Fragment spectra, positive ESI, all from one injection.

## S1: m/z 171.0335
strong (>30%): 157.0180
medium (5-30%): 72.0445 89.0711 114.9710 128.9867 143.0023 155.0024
Probably not a sample metabolite as such: calcium adduct ion, CaC7H10NNa+. Elutes at 309 s.

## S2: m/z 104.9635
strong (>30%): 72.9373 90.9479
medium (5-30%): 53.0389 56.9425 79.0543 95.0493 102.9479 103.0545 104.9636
Probably not a sample metabolite as such: iron adduct ion, FeCH5O2+. Elutes at 309 s.

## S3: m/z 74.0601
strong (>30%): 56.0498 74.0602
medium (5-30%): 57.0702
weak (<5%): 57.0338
Precursor loses NH3 to 57.0338, H2O to 56.0498. Likely formula C3H7NO ([M+H]+, ion C3H8NO+). Elutes at 310 s.
Chance of each structure for C3H7NO [M+H]+: 0.28 Aminoacetone, CC(=O)CN; 0.72 other

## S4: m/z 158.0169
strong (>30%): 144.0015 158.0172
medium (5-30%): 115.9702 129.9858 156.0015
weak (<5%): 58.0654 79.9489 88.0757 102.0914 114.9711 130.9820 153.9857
Reads as metal adduct ion. Elutes at 310 s.

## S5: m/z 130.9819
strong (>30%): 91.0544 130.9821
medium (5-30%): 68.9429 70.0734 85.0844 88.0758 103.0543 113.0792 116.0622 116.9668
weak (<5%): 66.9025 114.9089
Unknown. Elutes at 311 s.

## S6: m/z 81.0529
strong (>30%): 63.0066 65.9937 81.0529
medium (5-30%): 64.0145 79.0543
Ion formula probably C5H6N+. What was isolated is the M+1 isotope of that ion. Elutes at 312 s.

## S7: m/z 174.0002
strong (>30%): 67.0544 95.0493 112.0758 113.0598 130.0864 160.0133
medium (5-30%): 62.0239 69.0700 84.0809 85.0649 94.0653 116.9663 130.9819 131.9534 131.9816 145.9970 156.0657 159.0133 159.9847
Unassigned. Elutes at 312 s.

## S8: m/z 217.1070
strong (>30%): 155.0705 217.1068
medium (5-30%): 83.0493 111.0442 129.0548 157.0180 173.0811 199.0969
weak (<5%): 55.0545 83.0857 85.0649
Likely formula C10H16O5 ([M+H]+, ion C10H17O5+). Elutes at 313 s.
Chance of each structure: 0.21 Lactone G (AA-DEG), O=C1CCCCC(=O)OCCOCCO1 as [M+H]+; 0.06 bis(2-hydroxyethyl) hexanedioate, O=C(CCCCC(=O)OCCO)OCCO as [M+H-H2O]+; 0.73 other

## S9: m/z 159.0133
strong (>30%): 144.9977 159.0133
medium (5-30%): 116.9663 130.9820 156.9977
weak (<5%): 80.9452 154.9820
Reads as inorganic or metal-containing ion. This scan alone may not settle the call. Elutes at 315 s.

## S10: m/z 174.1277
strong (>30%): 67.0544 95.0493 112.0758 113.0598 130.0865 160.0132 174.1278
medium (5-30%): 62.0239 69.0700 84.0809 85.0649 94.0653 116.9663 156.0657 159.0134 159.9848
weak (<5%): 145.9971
Ion formula probably C12H16N+. This ion alone may not settle the call. Much of the strong signal is not assigned to this ion. Elutes at 315 s.

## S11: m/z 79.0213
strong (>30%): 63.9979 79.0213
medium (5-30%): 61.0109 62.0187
Precursor loses H2O to 61.0109. Best structure, with high confidence: Dimethyl sulfoxide, C[S+](C)[O-] (C2H6OS, [M+H]+). Elutes at 316 s.
Chance of each structure for C2H6OS [M+H]+: 0.90 Dimethyl sulfoxide, C[S+](C)[O-]; 0.10 other

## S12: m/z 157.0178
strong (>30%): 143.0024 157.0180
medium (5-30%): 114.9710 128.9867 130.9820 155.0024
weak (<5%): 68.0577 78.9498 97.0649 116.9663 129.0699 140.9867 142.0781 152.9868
Precursor loses C2H4 to 128.9867, C3H6 to 114.9710. Elutes at 316 s.

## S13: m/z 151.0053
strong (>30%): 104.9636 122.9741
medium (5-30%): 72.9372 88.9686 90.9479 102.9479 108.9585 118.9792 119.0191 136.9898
Reads as inorganic or metal-containing ion. Elutes at 317 s.

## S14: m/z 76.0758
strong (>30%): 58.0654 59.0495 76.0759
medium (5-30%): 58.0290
Precursor loses NH3 to 59.0495, H2O to 58.0654. Assigned ions: 59.0495 C3H7O+, 58.0654 C3H8N+. Likely formula C3H9NO ([M+H]+, ion C3H10NO+). Elutes at 318 s.
Chance of each structure for C3H9NO [M+H]+: 0.34 Alaninol, CC(N)CO; 0.06 3-Amino-1-propanol, NCCCO; 0.04 1-Amino-2-propanol, CC(O)CN; 0.56 other

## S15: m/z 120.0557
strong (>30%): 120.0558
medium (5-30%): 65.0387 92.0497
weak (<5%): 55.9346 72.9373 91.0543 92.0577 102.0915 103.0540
Tentatively Benzotriazole, c1ccc2n[nH]nc2c1 (C6H5N3, [M+H]+). Elutes at 318 s.

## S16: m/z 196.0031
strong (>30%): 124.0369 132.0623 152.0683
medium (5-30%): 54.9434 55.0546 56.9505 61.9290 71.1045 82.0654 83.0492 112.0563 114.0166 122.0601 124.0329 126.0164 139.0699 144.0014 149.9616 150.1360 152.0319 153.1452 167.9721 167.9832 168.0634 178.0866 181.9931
Probably not a sample metabolite as such: iron adduct ion, FeC4H12O5+. This scan alone may not settle the call. Elutes at 319 s.

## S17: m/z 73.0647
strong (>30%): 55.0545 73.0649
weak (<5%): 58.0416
Precursor loses H2O to 55.0545. Likely formula C4H8O ([M+H]+, ion C4H9O+). Elutes at 321 s.
Chance of each structure for C4H8O [M+H]+: 0.47 Butanone, CCC(C)=O; 0.11 2-methylpropanal, CC(C)C=O; 0.42 other

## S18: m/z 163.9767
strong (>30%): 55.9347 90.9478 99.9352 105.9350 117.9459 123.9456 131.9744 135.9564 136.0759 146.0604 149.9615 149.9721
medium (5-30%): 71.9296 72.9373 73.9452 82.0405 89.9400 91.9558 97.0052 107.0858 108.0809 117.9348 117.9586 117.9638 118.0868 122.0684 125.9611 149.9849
Reads as inorganic or metal-containing ion. Elutes at 322 s.

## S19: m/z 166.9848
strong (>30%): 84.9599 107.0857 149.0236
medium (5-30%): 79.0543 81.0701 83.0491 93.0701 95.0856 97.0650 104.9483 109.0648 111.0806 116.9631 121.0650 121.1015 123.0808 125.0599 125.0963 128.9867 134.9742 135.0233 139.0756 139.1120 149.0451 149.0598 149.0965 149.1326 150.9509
No annotation. Elutes at 323 s.

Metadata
Instrument: Q Exactive HF
Extract: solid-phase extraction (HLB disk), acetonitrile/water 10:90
Material: river surface water
Method: LC-HRMS Q Exactive HF, positive mode
Setting: river, Luxembourg monitoring
Dataset: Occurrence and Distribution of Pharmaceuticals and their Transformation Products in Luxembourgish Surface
